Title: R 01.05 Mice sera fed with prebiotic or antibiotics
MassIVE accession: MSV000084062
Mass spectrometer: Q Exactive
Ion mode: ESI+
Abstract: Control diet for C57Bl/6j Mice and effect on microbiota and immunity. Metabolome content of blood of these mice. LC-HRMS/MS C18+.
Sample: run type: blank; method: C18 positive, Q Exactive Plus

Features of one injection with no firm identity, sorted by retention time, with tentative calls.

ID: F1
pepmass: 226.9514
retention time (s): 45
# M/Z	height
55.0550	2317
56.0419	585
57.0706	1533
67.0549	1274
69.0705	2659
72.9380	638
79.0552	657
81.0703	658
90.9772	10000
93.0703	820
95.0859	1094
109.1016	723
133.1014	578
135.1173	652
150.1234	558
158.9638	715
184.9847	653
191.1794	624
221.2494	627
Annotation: Unknown.

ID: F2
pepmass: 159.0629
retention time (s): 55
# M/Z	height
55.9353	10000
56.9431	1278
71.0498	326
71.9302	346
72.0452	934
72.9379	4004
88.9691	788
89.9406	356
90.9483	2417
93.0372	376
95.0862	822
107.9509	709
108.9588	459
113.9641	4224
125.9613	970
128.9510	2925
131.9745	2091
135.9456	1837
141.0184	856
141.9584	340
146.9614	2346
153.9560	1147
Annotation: Unknown.

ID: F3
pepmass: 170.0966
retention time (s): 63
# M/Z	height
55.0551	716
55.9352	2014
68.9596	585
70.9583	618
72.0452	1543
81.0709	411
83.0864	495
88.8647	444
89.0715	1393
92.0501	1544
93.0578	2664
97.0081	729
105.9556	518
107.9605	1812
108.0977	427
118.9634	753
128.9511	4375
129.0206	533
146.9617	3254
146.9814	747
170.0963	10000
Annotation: Losses from the precursor: C6H6 to 92.0501. Assigned ions: 92.0501 C6H6N+, 81.0709 C6H9+, 55.0551 C4H7+. Best ion formula, uncertain: C12H12N+. Much of the strong signal is not assigned to this ion.

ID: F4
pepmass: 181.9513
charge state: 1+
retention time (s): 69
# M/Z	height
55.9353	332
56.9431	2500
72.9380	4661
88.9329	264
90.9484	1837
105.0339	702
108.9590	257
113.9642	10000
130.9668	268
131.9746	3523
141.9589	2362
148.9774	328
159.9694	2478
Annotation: Reads as inorganic or metal-containing ion. Estimated probability 0.80.

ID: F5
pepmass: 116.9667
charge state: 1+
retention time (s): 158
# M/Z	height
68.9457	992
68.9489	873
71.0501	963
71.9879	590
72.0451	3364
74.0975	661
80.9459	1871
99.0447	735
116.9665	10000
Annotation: Losses from the precursor: 2 H2O to 80.9459.

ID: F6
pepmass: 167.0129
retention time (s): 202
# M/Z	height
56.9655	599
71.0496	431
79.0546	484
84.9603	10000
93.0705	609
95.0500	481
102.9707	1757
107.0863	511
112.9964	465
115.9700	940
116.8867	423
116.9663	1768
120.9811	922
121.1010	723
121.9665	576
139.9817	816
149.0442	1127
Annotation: Reads as inorganic or metal-containing ion. Estimated probability 0.80.

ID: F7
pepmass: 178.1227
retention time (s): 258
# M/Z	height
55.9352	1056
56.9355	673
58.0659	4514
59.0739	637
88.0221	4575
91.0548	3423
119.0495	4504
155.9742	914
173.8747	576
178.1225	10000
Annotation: Losses from the precursor: C3H9N to 119.0495. Composition C11H16NO+; not identified further. Estimated probability 1.00.
Ranked candidates for C11H16NO [M]+: trimethyl(phenacyl)azanium, C[N+](C)(C)CC(=O)c1ccccc1: 52%; something else: 48%

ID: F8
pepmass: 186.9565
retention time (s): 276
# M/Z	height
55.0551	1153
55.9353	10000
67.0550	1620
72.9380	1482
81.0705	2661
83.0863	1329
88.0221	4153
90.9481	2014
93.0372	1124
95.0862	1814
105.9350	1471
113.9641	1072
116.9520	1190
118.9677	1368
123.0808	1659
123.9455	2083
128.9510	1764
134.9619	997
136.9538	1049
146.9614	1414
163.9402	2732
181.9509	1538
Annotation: Reads as inorganic or metal-containing ion. Estimated probability 0.80.

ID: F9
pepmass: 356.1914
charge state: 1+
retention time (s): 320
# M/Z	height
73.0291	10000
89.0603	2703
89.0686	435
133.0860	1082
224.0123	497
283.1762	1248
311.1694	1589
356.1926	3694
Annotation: Ion C14H30NO9+, likely [M+NH4]+ of C14H26O9; structure open. Estimated probability 0.80.
Ranked candidates for C14H26O9 [M+NH4]+: O=C(O)CCOCCOCCOCCOCCOCCC(=O)O: 19%; O=COCCOCCOCCOCCOCCOCCOC=O (in silico): 14%; something else: 67%

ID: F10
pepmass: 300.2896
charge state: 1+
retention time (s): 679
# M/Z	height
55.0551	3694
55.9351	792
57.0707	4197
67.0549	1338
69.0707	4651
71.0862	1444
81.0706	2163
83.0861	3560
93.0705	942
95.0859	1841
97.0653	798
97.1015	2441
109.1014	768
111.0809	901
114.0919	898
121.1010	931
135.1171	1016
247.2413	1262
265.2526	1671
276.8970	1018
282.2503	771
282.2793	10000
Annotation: Losses from the precursor: H2O to 282.2793. Peaks explained: 69.0707 C5H9+, 57.0707 C4H9+. Composition C18H38NO2+; not identified further. Likely class: Fatty Acyls. Estimated probability 1.00.

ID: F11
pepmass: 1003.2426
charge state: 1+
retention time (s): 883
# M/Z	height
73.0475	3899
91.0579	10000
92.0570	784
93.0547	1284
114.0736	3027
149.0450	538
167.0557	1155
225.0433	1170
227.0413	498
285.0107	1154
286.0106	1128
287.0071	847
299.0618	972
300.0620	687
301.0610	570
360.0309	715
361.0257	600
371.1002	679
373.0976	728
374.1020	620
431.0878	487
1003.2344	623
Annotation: No confident match or formula.

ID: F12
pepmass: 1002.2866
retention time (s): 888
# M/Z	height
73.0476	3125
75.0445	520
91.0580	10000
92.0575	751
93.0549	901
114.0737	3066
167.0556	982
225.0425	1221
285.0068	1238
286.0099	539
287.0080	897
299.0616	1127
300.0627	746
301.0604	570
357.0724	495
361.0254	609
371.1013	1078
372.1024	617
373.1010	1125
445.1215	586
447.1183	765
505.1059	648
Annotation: No confident match or formula.

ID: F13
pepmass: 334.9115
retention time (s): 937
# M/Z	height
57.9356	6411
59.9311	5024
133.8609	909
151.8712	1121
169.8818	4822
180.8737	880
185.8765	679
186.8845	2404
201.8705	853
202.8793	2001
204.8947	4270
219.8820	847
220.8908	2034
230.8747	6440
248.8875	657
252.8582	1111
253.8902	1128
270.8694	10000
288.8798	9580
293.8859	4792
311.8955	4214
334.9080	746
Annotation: Reads as inorganic or metal-containing ion. Estimated probability 0.80.

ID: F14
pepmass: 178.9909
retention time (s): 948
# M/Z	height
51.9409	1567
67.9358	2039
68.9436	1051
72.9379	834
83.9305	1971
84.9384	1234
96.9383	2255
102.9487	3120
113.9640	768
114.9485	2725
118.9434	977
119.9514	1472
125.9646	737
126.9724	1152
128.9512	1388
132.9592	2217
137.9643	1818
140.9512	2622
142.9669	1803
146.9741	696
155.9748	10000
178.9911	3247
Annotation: Reads as inorganic or metal-containing ion. Estimated probability 0.80.
